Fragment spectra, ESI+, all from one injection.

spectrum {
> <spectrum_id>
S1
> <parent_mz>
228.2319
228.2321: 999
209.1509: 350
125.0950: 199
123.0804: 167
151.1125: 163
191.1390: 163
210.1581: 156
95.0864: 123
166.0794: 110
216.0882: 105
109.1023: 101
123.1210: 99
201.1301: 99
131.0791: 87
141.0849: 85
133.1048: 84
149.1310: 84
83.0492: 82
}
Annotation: Tentative composition C14H30NO+. The call may need more than this one scan. RT = 4.9 min

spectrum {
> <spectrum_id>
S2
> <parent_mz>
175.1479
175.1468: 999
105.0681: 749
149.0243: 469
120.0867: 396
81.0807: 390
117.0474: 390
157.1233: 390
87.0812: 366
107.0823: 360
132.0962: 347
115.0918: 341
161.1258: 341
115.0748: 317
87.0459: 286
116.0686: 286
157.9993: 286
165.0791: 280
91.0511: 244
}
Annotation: Tentative composition C13H19+. This ion alone may not settle the call. Some main peaks are unassigned, so the spectrum may be mixed. RT = 5.1 min

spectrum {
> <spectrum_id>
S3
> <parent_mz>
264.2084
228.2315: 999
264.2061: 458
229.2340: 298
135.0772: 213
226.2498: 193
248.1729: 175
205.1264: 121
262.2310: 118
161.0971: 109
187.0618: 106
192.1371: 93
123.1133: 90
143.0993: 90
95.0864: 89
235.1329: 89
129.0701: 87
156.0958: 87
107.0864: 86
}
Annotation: Neutral losses: HCl to 228.2315. Low-mass fragments fit 107.0864 C8H11+, 95.0864 C7H11+. RT = 5.1 min

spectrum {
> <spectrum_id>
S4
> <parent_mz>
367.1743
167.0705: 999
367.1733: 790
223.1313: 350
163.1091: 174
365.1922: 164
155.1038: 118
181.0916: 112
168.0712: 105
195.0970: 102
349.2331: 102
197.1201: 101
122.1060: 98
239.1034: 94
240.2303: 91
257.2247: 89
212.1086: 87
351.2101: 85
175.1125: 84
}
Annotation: No confident match or formula. RT = 5.1 min

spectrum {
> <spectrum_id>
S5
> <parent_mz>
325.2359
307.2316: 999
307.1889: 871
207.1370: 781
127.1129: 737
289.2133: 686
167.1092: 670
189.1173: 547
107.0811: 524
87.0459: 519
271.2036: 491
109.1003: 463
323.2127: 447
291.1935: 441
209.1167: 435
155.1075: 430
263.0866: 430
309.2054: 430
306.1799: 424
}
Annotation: Tentative composition C19H33O4+. This scan alone may not settle the call. Some main peaks are unassigned, so the spectrum may be mixed. RT = 5.3 min

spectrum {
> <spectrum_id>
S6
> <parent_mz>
459.4869
230.2473: 999 "C14H32NO+"
459.4885: 221 "C28H63N2O2+ (precursor)"
231.2515: 147
212.2385: 21
457.2121: 21
213.2436: 20
}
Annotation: Tentative composition C28H63N2O2+. This scan alone may not settle the call. Confidence 0.73. RT = 5.3 min

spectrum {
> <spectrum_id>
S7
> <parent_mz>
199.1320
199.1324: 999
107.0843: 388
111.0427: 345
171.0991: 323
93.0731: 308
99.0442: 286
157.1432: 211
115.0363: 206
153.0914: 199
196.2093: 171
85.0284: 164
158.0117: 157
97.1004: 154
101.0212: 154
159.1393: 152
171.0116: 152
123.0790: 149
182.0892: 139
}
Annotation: Tentative composition C11H19O3+. The call may need more than this one scan. RT = 5.8 min

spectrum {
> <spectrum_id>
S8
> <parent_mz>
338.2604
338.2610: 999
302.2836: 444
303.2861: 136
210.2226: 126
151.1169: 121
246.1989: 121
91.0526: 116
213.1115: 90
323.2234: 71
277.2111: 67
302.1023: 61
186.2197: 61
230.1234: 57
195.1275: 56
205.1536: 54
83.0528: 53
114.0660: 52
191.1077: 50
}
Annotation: Tentative composition C21H37ClN+. RT = 5.8 min

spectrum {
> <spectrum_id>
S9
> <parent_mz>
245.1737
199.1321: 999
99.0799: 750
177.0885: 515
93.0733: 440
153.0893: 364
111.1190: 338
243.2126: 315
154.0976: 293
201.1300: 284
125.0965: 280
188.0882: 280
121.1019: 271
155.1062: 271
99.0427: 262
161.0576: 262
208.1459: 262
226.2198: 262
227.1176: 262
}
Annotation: Tentative composition C13H25O4+. This scan alone may not settle the call. Some main peaks are unassigned, so the spectrum may be mixed. RT = 5.8 min

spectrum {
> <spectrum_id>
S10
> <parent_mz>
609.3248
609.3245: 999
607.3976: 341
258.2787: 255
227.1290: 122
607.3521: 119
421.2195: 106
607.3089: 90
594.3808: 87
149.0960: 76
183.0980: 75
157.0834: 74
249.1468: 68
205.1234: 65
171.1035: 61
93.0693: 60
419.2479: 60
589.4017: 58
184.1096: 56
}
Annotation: Tentative composition C30H50NaO11+. This ion alone may not settle the call. RT = 5.9 min

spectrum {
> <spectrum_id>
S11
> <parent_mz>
219.1947
201.1846: 999 "C12H25O2+"
219.1936: 272 "C12H27O3+ (precursor)"
158.0808: 131
202.1882: 131
117.0921: 122
89.0576: 106
97.0975: 98
103.0763: 84 "C5H11O2+"
141.0905: 69
160.0851: 62
163.1483: 60
159.1028: 59
159.1390: 59 "C9H19O2+"
105.0714: 58
203.1952: 56
98.0716: 55
184.1391: 55
159.0827: 54
}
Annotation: Tentative composition C12H27O3+. This scan alone may not settle the call. Confidence 0.89. RT = 6.6 min.
Ranked candidates for C12H26O3 [M+H]+: 8,8-Dimethoxy-2,6-dimethyl-2-octanol, COC(CC(C)CCCC(C)(C)O)OC: 0.19 | something else: 0.81

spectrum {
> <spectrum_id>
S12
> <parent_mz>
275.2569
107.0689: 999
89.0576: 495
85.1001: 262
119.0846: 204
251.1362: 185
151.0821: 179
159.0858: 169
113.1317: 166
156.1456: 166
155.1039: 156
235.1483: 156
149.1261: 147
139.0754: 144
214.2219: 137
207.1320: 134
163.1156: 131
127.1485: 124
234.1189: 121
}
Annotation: Tentative composition C16H35O3+. RT = 7.1 min

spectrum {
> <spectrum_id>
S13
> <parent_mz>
650.4370
184.0725: 999 "C5H15NO4P+"
650.4382: 339 "C33H65NO9P+ (precursor)"
647.4172: 114
595.4384: 72
648.4166: 59
205.1223: 58 "C13H17O2+"
147.1167: 47 "C11H15+"
267.1591: 43 "C15H23O4+"
153.1243: 41
279.1694: 40
209.1146: 39
631.4178: 37
291.1850: 37
435.3167: 36
209.1366: 33
321.2334: 33
185.0775: 32
631.4460: 31
}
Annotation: Tentatively the lipid PC 25:1;O (C33H64NO9P, [M+H]+). This scan alone may not settle the call. Confidence 0.68. RT = 7.1 min

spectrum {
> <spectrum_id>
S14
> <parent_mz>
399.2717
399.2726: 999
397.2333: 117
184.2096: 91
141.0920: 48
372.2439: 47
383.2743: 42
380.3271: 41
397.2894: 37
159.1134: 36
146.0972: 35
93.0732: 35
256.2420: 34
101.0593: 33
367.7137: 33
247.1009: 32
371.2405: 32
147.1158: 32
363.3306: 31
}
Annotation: Neutral losses: C2H4 to 371.2405. Low-mass fragments fit 146.0972 C10H12N+, 141.0920 C8H13O2+. RT = 7.2 min

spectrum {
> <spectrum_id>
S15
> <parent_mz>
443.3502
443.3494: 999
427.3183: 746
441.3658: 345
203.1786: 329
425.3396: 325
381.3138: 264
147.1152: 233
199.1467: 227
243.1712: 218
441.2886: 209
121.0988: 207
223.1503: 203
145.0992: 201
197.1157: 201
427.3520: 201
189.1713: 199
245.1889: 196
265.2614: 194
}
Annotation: Tentative composition C29H47O3+. This ion alone may not settle the call. RT = 7.6 min

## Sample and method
Listed for the study as a whole: Homo sapiens, environmental samples
MS platform: maXis
Preparation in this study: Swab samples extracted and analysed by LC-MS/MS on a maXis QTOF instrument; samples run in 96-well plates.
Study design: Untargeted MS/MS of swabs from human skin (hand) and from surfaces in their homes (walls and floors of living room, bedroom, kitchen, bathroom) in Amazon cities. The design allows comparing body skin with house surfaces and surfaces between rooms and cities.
Material: house floor surface
Title: Amazon skin and environmental samples
